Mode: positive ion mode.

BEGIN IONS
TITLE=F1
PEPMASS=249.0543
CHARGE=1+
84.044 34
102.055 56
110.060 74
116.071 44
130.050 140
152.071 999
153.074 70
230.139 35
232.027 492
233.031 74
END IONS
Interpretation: Mass differences fit NH3 to 232.027. Likely Paracetamol sulfate, CC(=O)Nc1ccc(OS(=O)(=O)O)cc1 (C8H9NO5S, [M+NH4]+). Likely class: Organic sulfuric acids and derivatives. It comes off at 1.9 min.
Structure candidates for C8H9NO5S [M+NH4]+, most likely first: Paracetamol sulfate, CC(=O)Nc1ccc(OS(=O)(=O)O)cc1: 0.83; something else: 0.17

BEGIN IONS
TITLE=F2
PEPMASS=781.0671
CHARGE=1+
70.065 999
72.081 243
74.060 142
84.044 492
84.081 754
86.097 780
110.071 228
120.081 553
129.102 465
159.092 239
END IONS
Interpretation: Fragments with one fitting formula: 159.092 C10H11N2+, 129.102 C6H13N2O+, 120.081 C8H10N+, 86.097 C5H12N+, 84.081 C5H10N+, 84.044 C4H6NO+, 72.081 C4H10N+, 70.065 C4H8N+. Often a marker: 159.092 (tryptophan immonium), 120.081 (phenylalanine immonium), 84.081 (lysine or pipecolate immonium); isomers are possible. It comes off at 4.3 min.

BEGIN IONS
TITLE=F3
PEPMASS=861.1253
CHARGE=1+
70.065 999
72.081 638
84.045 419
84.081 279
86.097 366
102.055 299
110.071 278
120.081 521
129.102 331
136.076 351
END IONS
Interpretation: Fragments with one fitting formula: 136.076 C8H10NO+, 129.102 C6H13N2O+, 120.081 C8H10N+, 102.055 C4H8NO2+, 86.097 C5H12N+, 84.045 C4H6NO+, 72.081 C4H10N+, 70.065 C4H8N+. Often a marker: 136.076 (tyrosine immonium), 120.081 (phenylalanine immonium), 86.097 (leucine or isoleucine immonium); isomers are possible. It comes off at 3.8 min.

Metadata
Source: Homo sapiens
MS platform: Q Exactive
Study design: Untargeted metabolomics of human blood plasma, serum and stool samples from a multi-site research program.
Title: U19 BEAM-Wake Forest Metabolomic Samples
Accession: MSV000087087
